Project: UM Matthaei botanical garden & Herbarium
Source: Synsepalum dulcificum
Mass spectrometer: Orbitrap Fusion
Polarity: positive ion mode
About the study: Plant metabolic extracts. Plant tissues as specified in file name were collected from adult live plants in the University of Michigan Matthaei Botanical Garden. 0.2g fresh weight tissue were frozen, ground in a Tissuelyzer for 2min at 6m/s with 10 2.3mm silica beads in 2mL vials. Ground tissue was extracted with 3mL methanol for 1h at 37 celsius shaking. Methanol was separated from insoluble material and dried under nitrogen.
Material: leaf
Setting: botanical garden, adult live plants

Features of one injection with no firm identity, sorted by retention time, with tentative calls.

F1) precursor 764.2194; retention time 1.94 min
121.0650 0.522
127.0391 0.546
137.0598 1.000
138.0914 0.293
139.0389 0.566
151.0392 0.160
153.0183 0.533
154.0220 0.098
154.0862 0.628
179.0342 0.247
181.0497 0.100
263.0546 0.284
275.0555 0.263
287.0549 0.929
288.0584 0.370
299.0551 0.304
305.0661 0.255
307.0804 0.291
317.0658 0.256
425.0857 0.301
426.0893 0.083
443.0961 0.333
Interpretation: Best ion formula, uncertain: C38H38NO16+. Confidence 0.53.
Fragment ions: 121.0650 C8H9O+; 127.0391 C6H7O3+; 137.0598 C8H9O2+; 139.0389 C7H7O3+; 151.0392 C8H7O3+; 153.0183 C7H5O4+; 154.0862 C8H12NO2+; 179.0342 C9H7O4+; 181.0497 C9H9O4+; 263.0546 C13H11O6+; 275.0555 C14H11O6+; 287.0549 C15H11O6+; 299.0551 C16H11O6+; 305.0661 C15H13O7+; 317.0658 C16H13O7+; 425.0857 C22H17O9+

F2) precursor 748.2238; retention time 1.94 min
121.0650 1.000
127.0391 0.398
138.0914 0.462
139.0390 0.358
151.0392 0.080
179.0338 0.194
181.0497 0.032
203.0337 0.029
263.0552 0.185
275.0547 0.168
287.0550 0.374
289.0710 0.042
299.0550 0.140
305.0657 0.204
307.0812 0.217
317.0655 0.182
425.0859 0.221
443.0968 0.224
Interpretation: Formula candidates: C38H38NO15+, score 0.47. Small ions: 139.0390 C7H7O3+, 138.0914 C8H12NO+, 127.0391 C6H7O3+, 121.0650 C8H9O+.

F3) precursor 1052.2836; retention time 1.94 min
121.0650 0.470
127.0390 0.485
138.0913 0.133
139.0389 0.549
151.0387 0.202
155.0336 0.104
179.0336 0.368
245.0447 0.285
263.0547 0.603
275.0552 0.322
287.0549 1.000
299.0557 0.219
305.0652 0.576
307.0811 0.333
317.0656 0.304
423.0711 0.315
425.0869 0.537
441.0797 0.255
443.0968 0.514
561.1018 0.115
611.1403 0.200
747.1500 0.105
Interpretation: Best ion formula, uncertain: C51H51NNaO22+. This ion alone may not settle the call. Confidence 0.72.
Fragment ions: 121.0650 C8H9O+; 127.0390 C6H7O3+; 138.0913 C8H12NO+; 139.0389 C7H7O3+; 151.0387 C8H7O3+; 155.0336 C7H7O4+; 179.0336 C9H7O4+; 245.0447 C13H9O5+; 263.0547 C13H11O6+; 275.0552 C14H11O6+; 287.0549 C15H11O6+; 299.0557 C16H11O6+; 305.0652 C15H13O7+; 307.0811 C15H15O7+; 317.0656 C16H13O7+; 423.0711 C22H15O9+; 425.0869 C22H17O9+; 441.0797 C20H18NaO10+; 611.1403 C30H27O14+

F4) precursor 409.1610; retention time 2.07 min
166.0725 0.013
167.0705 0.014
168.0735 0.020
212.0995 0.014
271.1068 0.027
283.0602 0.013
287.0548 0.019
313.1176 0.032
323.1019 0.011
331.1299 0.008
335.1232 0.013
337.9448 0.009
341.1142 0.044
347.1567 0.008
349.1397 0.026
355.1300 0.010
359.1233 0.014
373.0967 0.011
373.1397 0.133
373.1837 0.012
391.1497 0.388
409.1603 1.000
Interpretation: Neutral losses: H2O to 391.1497, 2 H2O to 373.1397.

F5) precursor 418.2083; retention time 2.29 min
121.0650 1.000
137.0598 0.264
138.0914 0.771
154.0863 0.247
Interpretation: Best ion formula, uncertain: C19H32NO9+. This ion alone may not settle the call. Confidence 0.71.
Fragment ions: 121.0650 C8H9O+; 137.0598 C8H9O2+; 154.0863 C8H12NO2+

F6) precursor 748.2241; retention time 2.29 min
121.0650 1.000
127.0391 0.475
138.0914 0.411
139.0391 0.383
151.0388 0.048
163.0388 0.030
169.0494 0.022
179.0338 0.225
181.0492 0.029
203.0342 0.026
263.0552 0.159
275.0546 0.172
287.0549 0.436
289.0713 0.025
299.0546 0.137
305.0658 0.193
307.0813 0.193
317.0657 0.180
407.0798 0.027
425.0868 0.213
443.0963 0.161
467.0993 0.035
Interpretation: Formula candidates: C38H38NO15+, score 0.58. Under C38H38NO15+: peaks explained: 443.0963 C22H19O10+, 425.0868 C22H17O9+, 317.0657 C16H13O7+, 307.0813 C15H15O7+, 305.0658 C15H13O7+, 299.0546 C16H11O6+, 287.0549 C15H11O6+, 275.0546 C14H11O6+, 263.0552 C13H11O6+, 179.0338 C9H7O4+, 151.0388 C8H7O3+, 139.0391 C7H7O3+, 138.0914 C8H12NO+, 127.0391 C6H7O3+, 121.0650 C8H9O+.

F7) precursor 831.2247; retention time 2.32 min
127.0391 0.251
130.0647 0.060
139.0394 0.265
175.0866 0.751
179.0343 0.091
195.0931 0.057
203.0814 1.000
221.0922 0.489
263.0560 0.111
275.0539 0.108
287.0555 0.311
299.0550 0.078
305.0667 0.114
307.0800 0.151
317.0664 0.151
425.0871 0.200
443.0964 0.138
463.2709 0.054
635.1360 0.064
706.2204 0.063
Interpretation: Small ions: 139.0394 C7H7O3+, 130.0647 C9H8N+, 127.0391 C6H7O3+.

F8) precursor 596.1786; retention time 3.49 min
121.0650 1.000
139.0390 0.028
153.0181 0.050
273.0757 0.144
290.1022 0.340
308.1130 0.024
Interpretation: Formula candidates: C30H30NO12+, score 0.16. Small ions: 121.0650 C8H9O+.

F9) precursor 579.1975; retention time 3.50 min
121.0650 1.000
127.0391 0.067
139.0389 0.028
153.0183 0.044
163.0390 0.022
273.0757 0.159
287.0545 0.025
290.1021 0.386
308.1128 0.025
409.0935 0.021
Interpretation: Formula candidates: C30H31N2O10+, score 0.22. Small ions: 127.0391 C6H7O3+, 121.0650 C8H9O+.

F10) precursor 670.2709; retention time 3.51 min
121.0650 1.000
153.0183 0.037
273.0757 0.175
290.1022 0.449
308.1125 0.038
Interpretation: Best ion formula, uncertain: C29H45NNaO15+. This ion alone may not settle the call. Confidence 0.71.
Fragment ions: 121.0650 C8H9O+; 273.0757 C15H13O5+; 290.1022 C15H16NO5+

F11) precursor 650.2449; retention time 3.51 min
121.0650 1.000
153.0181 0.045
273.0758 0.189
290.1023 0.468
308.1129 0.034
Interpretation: Best ion formula, uncertain: C31H40NO14+. Confidence 0.68.
Fragment ions: 121.0650 C8H9O+; 153.0181 C7H5O4+; 273.0758 C15H13O5+; 290.1023 C15H16NO5+

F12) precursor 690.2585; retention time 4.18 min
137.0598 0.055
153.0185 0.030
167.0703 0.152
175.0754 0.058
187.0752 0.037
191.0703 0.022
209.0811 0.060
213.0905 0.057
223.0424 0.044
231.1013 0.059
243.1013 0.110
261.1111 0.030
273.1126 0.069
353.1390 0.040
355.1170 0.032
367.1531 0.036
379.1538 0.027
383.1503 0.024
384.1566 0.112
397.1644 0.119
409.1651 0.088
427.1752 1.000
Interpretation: Formula candidates: C34H44NO12S+, score 0.09.

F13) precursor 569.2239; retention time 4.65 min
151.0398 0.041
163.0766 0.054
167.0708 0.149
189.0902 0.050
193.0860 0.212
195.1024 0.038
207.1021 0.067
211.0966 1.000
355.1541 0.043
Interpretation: Best ion formula, uncertain: C27H37O13+. This ion alone may not settle the call. Confidence 0.64.
Fragment ions: 151.0398 C8H7O3+; 167.0708 C9H11O3+; 189.0902 C12H13O2+; 193.0860 C11H13O3+; 207.1021 C12H15O3+; 211.0966 C11H15O4+; 355.1541 C21H23O5+

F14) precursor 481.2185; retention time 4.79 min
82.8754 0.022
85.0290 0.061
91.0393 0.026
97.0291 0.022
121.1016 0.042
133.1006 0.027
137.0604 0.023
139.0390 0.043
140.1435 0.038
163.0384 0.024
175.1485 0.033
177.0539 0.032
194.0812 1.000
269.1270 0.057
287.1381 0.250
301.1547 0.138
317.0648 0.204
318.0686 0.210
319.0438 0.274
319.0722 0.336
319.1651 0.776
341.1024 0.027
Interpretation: Neutral losses: C6H10O5 to 319.1651, C6H12O6 to 301.1547. Small ions: 85.0290 C4H5O2+.

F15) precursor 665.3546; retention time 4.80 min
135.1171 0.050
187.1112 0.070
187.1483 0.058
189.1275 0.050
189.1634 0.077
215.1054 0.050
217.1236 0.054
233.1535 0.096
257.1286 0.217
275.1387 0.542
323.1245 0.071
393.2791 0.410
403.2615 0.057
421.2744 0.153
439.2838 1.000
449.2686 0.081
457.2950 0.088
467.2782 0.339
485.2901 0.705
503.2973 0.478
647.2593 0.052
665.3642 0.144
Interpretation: C35H53O12+; most likely C35H52O12 as [M+H]+. No structure assigned. Confidence 0.77.
Fragment ions: 135.1171 C10H15+; 187.1112 C13H15O+; 187.1483 C14H19+; 189.1275 C13H17O+; 189.1634 C14H21+; 233.1535 C15H21O2+; 393.2791 C27H37O2+; 421.2744 C28H37O3+; 439.2838 C28H39O4+; 457.2950 C28H41O5+; 467.2782 C29H39O5+ loss of C6H14O7; 485.2901 C29H41O6+ loss of C6H12O6

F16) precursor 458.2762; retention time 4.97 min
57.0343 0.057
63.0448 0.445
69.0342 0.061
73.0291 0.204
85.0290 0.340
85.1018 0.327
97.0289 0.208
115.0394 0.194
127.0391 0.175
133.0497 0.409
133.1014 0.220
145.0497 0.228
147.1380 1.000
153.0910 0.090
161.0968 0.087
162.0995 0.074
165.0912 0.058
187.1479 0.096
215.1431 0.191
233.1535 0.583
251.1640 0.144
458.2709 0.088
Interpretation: Composition C23H40NO8+; not identified further. This scan alone may not settle the call. Confidence 0.96.
Fragment ions: 57.0343 C3H5O+; 63.0448 C2H7O2+; 69.0342 C4H5O+; 73.0291 C3H5O2+; 85.0290 C4H5O2+; 85.1018 C6H13+; 97.0289 C5H5O2+; 115.0394 C5H7O3+; 127.0391 C6H7O3+; 133.0497 C5H9O4+; 133.1014 C10H13+; 145.0497 C6H9O4+; 147.1380 C8H19O2+; 153.0910 C9H13O2+; 161.0968 C11H13O+; 165.0912 C10H13O2+; 187.1479 C14H19+; 215.1431 C15H19O+; 233.1535 C15H21O2+; 251.1640 C15H23O3+; 458.2709 C23H40NO8+ precursor

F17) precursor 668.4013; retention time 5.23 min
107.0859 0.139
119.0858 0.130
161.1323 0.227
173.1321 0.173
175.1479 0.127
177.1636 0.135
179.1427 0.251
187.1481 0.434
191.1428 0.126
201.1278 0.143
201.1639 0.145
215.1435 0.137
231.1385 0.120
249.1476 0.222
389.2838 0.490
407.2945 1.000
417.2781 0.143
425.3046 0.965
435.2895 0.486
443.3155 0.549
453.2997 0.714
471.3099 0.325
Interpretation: C35H58NO11+; most likely C35H54O11 as [M+NH4]+. No structure assigned. Confidence 0.80.
Fragment ions: 107.0859 C8H11+; 119.0858 C9H11+; 161.1323 C12H17+; 173.1321 C13H17+; 175.1479 C13H19+; 177.1636 C13H21+; 179.1427 C12H19O+; 187.1481 C14H19+; 191.1428 C13H19O+; 201.1278 C14H17O+; 201.1639 C15H21+; 215.1435 C15H19O+; 231.1385 C15H19O2+; 425.3046 C28H41O3+; 443.3155 C28H43O4+; 471.3099 C29H43O5+ loss of C6H15NO6

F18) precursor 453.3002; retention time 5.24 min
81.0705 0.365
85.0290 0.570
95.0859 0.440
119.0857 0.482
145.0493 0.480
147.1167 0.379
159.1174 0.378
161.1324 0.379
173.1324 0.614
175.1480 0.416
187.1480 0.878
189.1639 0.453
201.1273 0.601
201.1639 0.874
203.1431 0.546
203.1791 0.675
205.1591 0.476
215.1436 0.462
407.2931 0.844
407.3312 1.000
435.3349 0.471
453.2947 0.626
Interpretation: Small ions: 173.1324 C13H17+, 161.1324 C12H17+, 159.1174 C12H15+, 147.1167 C11H15+, 119.0857 C9H11+, 95.0859 C7H11+, 85.0290 C4H5O2+, 81.0705 C6H9+.

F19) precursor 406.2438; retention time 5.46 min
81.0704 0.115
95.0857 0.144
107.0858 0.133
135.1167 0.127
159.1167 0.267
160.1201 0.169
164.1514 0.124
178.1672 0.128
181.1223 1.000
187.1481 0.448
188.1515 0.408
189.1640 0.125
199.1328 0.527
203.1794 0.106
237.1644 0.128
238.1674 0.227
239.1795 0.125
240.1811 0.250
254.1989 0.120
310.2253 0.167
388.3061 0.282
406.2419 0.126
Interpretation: Small ions: 159.1167 C12H15+, 135.1167 C10H15+, 107.0858 C8H11+, 95.0857 C7H11+, 81.0704 C6H9+.

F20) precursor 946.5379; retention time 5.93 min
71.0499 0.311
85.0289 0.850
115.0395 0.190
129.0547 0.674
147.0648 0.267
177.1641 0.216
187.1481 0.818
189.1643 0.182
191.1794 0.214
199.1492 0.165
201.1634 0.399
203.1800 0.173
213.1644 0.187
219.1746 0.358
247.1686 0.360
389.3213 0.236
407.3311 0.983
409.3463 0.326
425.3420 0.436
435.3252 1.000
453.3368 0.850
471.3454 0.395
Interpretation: Tentatively CC1OC(OC2C(OC(=O)C34CCC(C)(C)CC3C3=CCC5C6(C)CC(O)C(OC7OCC(O)C(O)C7O)C(C)(CO)C6CCC5(C)C3(C)CC4)OC(CO)C(O)C2O)C(O)C(O)C1O or a related isomer (C47H76O18, [M+NH4]+). Likely class: Prenol lipids. Confidence 0.51.
Possible structures for C47H76O18 [M+NH4]+ (probability): CC1OC(OC2C(OC(=O)C34CCC(C)(C)CC3C3=CCC5C6(C)CC(O)C(OC7OC(CO)C(O)C(O)C7O)C(C)(CO)C6CCC5(C)C3(C)CC4)OCC(O)C2O)C(O)C(O)C1O (in silico) 6%; Medicago-saponin P(2), CC1OC(OC2C(OC3CCC4(C)C(CCC5(C)C4CC=C4C6CC(C)(C)CCC6(C(=O)OC6OC(CO)C(O)C(O)C6O)C(O)CC45C)C3(C)CO)OCC(O)C2O)C(O)C(O)C1O 5%; CC1OC(OC2C(OC(=O)C34CCC(C)(C)CC3C3=CCC5C6(C)CC(O)C(OC7OCC(O)C(O)C7O)C(C)(CO)C6CCC5(C)C3(C)CC4)OC(CO)C(O)C2O)C(O)C(O)C1O 5%; CC1OC(OC2C(OC3C(O)CC4(C)C(CCC5(C)C4CC=C4C6CC(C)(C)CCC6(C(=O)OC6OC(CO)C(O)C(O)C6O)CCC45C)C3(C)CO)OCC(O)C2O)C(O)C(O)C1O (in silico) 4%; other 80%
Fragment ions: 71.0499 C4H7O+; 85.0289 C4H5O2+; 115.0395 C5H7O3+; 129.0547 C6H9O3+; 147.0648 C6H11O4+; 177.1641 C13H21+; 187.1481 C14H19+; 189.1643 C14H21+; 191.1794 C14H23+; 199.1492 C15H19+; 201.1634 C15H21+; 203.1800 C15H23+; 213.1644 C16H21+; 219.1746 C15H23O+; 247.1686 C16H23O2+; 389.3213 C29H41+; 407.3311 C29H43O+; 409.3463 C29H45O+; 425.3420 C29H45O2+; 435.3252 C30H43O2+; 453.3368 C30H45O3+

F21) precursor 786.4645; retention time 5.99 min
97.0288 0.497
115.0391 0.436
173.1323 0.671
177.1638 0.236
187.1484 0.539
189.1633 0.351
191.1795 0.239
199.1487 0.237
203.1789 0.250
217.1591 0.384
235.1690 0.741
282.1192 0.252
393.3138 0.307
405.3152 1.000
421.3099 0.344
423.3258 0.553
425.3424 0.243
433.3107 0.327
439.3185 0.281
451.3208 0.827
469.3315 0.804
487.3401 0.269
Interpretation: Best ion formula, uncertain: C40H68NO14+. Confidence 0.66.
Fragment ions: 97.0288 C5H5O2+; 115.0391 C5H7O3+; 173.1323 C13H17+; 177.1638 C13H21+; 187.1484 C14H19+; 189.1633 C14H21+; 191.1795 C14H23+; 199.1487 C15H19+; 203.1789 C15H23+; 217.1591 C15H21O+; 235.1690 C15H23O2+; 282.1192 C10H20NO8+; 405.3152 C29H41O+; 421.3099 C29H41O2+; 423.3258 C29H43O2+; 425.3424 C29H45O2+; 469.3315 C30H45O4+

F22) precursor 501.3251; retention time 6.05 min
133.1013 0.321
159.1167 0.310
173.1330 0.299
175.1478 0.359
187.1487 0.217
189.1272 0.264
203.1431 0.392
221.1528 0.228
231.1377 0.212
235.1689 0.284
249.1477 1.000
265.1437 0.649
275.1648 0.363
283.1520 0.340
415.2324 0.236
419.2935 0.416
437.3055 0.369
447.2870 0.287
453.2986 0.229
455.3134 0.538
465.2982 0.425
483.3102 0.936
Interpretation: Best ion formula, uncertain: C27H49O6S+.
